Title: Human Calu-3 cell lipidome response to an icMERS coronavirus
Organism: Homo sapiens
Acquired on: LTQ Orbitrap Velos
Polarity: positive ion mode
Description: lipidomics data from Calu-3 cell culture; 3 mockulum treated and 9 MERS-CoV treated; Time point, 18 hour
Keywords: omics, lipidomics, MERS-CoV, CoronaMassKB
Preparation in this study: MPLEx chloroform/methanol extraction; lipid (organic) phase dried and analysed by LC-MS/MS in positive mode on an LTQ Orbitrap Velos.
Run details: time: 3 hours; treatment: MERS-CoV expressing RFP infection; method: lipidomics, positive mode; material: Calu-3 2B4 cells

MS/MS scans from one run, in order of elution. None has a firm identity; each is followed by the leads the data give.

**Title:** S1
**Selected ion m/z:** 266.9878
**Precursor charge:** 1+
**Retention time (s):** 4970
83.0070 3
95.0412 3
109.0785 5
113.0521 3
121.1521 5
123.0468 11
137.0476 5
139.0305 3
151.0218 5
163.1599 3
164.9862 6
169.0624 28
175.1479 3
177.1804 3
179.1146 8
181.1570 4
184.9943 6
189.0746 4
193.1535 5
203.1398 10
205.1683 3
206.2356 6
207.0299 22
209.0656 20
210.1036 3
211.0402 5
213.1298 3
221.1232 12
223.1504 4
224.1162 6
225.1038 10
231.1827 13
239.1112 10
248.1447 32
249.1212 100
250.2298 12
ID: Reads as inorganic or metal-containing ion. This scan alone may not settle the call. Confidence 0.78.

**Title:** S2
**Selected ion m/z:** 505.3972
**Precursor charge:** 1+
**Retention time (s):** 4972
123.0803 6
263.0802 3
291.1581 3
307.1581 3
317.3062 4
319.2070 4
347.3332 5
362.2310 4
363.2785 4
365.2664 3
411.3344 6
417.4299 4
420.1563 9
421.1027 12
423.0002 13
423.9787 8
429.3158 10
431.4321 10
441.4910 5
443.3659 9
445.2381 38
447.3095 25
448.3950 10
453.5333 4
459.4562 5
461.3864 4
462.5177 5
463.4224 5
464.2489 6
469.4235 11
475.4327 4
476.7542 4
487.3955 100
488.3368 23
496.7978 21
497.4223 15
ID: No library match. No confident formula. Losses from the precursor: HCl to 469.4235. Low-mass fragments fit 123.0803 C8H11O+.

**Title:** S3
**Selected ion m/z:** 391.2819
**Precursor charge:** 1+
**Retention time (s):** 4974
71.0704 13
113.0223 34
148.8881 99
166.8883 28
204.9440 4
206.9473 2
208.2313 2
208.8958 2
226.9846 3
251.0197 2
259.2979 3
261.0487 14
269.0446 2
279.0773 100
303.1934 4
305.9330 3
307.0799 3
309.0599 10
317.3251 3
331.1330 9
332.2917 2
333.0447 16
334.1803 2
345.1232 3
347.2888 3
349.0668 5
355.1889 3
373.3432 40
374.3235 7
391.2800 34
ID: Ion formula probably C24H39O4+. Some main peaks are unassigned, so the spectrum may be mixed.

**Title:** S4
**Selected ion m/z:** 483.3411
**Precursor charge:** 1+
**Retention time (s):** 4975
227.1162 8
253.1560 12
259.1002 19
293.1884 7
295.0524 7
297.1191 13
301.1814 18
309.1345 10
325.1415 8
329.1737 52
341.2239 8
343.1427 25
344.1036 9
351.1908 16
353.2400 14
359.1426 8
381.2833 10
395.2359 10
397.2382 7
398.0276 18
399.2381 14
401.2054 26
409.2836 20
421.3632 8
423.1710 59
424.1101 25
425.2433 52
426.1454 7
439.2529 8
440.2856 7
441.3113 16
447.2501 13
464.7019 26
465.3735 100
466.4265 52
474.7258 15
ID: Ion formula probably C29H48NaO4+. This scan alone may not settle the call.

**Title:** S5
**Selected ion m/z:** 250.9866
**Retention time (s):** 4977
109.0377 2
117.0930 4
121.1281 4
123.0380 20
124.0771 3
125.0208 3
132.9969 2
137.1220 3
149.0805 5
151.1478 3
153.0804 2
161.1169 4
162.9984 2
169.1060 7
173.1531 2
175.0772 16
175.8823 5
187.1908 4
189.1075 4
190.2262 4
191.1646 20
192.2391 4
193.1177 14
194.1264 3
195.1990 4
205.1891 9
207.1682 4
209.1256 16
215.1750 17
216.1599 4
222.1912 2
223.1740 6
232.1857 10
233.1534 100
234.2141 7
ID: Reads as inorganic or metal-containing ion. This scan alone may not settle the call. Confidence 0.78.

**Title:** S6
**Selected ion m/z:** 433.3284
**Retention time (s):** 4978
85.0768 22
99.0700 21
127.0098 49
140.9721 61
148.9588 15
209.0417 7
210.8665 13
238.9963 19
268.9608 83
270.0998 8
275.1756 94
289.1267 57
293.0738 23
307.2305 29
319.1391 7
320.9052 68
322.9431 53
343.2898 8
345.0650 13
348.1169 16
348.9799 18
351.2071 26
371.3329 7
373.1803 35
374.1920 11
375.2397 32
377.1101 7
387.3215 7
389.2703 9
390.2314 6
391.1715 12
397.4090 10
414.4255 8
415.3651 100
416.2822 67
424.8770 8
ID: Ion formula probably C27H45O4+. Some main peaks are unassigned, so the spectrum may be mixed.

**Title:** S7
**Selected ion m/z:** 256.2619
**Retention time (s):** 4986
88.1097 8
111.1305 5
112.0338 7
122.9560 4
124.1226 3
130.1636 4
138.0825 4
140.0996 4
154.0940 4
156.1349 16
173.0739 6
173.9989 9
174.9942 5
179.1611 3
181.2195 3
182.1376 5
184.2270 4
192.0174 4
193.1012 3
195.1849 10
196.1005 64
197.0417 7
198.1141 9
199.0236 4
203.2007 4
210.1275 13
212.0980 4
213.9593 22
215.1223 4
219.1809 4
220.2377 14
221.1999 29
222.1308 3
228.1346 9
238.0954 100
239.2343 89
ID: Ion formula probably C16H34NO+. Some main peaks are unassigned, so the spectrum may be mixed.

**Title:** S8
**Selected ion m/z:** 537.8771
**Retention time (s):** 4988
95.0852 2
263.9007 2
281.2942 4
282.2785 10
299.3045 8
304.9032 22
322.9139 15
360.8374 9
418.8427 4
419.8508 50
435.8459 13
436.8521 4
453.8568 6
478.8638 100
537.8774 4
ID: Reads as inorganic or metal-containing ion. Confidence 0.80.

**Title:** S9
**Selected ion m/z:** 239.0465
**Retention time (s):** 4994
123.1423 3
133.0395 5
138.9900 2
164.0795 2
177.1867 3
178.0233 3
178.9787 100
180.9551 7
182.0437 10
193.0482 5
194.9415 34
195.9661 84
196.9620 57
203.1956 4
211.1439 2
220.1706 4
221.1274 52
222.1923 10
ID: Reads as inorganic or metal-containing ion. Confidence 0.80.

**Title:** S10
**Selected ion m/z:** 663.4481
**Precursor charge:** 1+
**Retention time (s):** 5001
439.2018 13 "C26H32O4P+"
495.2641 100 "C30H40O4P+"
551.3262 73 "C34H48O4P+"
607.3887 20 "C38H56O4P+ (loss of C4H8)"
ID: [M+H]+ of C42H63O4P; best candidate, uncertain: Tris(2,4-di-tert-butylphenyl)phosphate, CC(C)(C)c1ccc(OP(=O)(Oc2ccc(C(C)(C)C)cc2C(C)(C)C)Oc2ccc(C(C)(C)C)cc2C(C)(C)C)c(C(C)(C)C)c1. Class: Organic phosphoric acids and derivatives. Confidence 0.54.
Structure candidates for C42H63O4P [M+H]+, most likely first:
Tris(2,4-di-tert-butylphenyl)phosphate, CC(C)(C)c1ccc(OP(=O)(Oc2ccc(C(C)(C)C)cc2C(C)(C)C)Oc2ccc(C(C)(C)C)cc2C(C)(C)C)c(C(C)(C)C)c1 (0.54)
tris(3,5-ditert-butylphenyl) phosphate, CC(C)(C)c1cc(OP(=O)(Oc2cc(C(C)(C)C)cc(C(C)(C)C)c2)Oc2cc(C(C)(C)C)cc(C(C)(C)C)c2)cc(C(C)(C)C)c1 (0.04)
not listed (0.42)

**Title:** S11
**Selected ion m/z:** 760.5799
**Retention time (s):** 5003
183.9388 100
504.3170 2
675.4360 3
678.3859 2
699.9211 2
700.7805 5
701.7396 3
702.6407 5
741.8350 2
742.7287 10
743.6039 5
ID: Ion formula C42H83NO8P+; adduct and structure open.

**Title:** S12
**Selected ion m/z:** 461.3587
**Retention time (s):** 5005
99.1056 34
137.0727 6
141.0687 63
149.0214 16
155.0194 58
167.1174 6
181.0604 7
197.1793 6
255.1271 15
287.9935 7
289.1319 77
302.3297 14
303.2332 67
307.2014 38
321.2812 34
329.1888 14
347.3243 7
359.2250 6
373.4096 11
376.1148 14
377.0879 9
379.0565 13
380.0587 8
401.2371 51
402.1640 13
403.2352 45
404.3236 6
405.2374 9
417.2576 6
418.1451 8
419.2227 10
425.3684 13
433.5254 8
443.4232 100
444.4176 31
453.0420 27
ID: Ion formula probably C29H49O4+. This scan alone may not settle the call. Some main peaks are unassigned, so the spectrum may be mixed.

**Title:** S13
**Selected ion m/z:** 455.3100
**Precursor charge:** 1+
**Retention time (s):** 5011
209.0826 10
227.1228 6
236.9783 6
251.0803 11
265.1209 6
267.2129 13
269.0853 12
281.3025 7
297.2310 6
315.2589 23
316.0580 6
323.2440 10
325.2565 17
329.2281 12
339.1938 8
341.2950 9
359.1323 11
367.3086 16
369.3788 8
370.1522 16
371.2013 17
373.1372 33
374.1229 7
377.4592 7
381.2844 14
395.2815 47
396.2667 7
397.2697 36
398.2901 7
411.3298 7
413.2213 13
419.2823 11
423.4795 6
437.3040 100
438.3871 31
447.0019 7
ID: Ion formula probably C27H44NaO4+. This ion alone may not settle the call.

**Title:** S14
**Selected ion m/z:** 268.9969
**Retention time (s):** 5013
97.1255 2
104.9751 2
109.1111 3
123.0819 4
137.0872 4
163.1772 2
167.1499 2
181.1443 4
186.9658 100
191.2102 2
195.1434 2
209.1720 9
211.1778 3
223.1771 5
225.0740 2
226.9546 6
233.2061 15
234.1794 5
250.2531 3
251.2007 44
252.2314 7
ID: Probably not a sample metabolite as such: salt cluster ion, C6H9O6Na4+. This scan alone may not settle the call. Confidence 0.95.

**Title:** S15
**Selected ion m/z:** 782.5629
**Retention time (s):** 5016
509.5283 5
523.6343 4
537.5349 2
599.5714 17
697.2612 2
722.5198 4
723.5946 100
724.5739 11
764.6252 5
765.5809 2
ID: Ion formula C42H82NNaO8P+; adduct and structure open. This scan alone may not settle the call.
